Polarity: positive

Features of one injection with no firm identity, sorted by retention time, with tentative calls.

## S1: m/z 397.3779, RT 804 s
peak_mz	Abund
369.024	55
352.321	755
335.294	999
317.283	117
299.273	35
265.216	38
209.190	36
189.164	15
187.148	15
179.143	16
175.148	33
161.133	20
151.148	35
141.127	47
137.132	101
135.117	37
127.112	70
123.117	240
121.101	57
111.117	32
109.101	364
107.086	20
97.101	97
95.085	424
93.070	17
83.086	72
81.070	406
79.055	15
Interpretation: Precursor loses C2H7N to 352.321. By mass alone: 137.132 C10H17+, 123.117 C9H15+, 121.101 C9H13+, 109.101 C8H13+, 97.101 C7H13+, 95.085 C7H11+, 83.086 C6H11+, 81.070 C6H9+. Formula candidates: C24H49N2O2+ (74% of fragment height).

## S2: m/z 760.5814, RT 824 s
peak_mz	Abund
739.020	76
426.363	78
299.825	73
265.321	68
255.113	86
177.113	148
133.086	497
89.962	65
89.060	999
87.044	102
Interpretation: Tentatively CCCCCCCCCCCCCCOCCOCCOCCOCCOCCOCCOCCOCCOCCOCCOCCOCCO or a related isomer (C38H78O13, [M+NH4]+).
Assigned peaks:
  177.113 C8H17O4+
  133.086 C6H13O3+
  89.060 C4H9O2+
  87.044 C4H7O2+
Chance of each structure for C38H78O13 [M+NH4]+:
  CCCCCCCCCCCCCCOCCOCCOCCOCCOCCOCCOCCOCCOCCOCCOCCOCCO, p=0.63
  other, p=0.37

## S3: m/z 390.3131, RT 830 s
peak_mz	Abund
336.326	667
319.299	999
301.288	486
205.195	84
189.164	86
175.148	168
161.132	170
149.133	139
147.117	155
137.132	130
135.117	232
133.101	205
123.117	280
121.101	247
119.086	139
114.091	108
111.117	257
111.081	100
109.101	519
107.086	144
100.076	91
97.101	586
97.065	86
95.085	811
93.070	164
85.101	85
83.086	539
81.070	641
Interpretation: By mass alone: 161.132 C12H17+, 149.133 C11H17+, 147.117 C11H15+, 137.132 C10H17+, 135.117 C10H15+, 133.101 C10H13+, 123.117 C9H15+, 121.101 C9H13+, 119.086 C9H11+, 111.117 C8H15+, 111.081 C7H11O+, 109.101 C8H13+, 107.086 C8H11+, 97.101 C7H13+, 97.065 C6H9O+, 95.085 C7H11+, 93.070 C7H9+, 85.101 C6H13+, 83.086 C6H11+, 81.070 C6H9+.

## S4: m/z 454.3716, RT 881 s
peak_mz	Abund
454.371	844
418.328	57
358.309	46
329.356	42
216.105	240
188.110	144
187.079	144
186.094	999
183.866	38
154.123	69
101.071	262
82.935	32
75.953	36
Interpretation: Formula candidates: C27H52NO2S+ (70% of fragment height). Top candidate: [M+H]+ of C27H51NO2S. If C27H52NO2S+: assigned ions: 358.309 C24H40NO+, 216.105 C10H18NO2S+, 188.110 C9H18NOS+, 187.079 C9H15O2S+, 186.094 C9H16NOS+, 154.123 C9H16NO+.

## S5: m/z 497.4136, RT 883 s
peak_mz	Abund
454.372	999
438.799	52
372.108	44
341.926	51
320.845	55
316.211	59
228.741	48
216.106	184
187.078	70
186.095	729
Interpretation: Formula candidates: C29H57N2O2S+ (65% of fragment height).

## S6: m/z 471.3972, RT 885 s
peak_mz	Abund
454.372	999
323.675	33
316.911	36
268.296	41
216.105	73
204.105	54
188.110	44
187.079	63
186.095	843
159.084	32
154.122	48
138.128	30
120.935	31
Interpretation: Precursor loses NH3 to 454.372. Formula candidates: C27H55N2O2S+ (82% of fragment height). Top candidate: [M+H]+ of C27H54N2O2S. If C27H55N2O2S+: peaks explained: 454.372 C27H52NO2S+, 216.105 C10H18NO2S+, 204.105 C9H18NO2S+, 188.110 C9H18NOS+, 187.079 C9H15O2S+, 186.095 C9H16NOS+, 154.122 C9H16NO+.

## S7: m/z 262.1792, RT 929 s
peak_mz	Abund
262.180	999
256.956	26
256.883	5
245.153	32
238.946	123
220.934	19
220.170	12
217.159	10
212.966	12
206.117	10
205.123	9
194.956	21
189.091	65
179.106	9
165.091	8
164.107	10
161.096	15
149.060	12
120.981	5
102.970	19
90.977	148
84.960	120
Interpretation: Ion formula probably C16H24NO2+. This spectrum alone may not be enough to confirm it.

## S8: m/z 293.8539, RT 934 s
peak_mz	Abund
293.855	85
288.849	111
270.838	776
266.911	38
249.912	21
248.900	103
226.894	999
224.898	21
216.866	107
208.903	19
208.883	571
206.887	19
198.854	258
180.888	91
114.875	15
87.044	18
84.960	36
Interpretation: Likely inorganic or metal-containing ion.

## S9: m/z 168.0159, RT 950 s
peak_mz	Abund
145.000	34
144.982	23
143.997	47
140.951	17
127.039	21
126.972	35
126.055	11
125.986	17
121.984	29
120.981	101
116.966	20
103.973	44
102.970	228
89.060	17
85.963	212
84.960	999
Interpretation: Likely inorganic or metal-containing ion.

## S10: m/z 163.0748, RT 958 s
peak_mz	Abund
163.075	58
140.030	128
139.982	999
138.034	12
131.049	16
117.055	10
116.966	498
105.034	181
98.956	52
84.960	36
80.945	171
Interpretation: Ion formula probably C10H11O2+. This scan alone may not settle the call. Some main peaks are unassigned, so the spectrum may be mixed.

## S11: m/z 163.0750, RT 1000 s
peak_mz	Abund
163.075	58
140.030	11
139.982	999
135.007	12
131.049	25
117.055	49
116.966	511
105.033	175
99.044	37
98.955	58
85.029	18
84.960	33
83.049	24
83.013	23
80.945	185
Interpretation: Ion formula probably C10H11O2+. May be an in-source fragment. Some main peaks are unassigned, so the spectrum may be mixed.

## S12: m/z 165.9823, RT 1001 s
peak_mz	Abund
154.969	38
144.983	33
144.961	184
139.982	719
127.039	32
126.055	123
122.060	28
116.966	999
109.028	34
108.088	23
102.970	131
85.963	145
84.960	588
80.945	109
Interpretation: Likely inorganic or metal-containing ion.

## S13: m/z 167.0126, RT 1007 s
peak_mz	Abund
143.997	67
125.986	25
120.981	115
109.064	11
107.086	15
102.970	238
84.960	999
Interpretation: Likely inorganic or metal-containing ion.
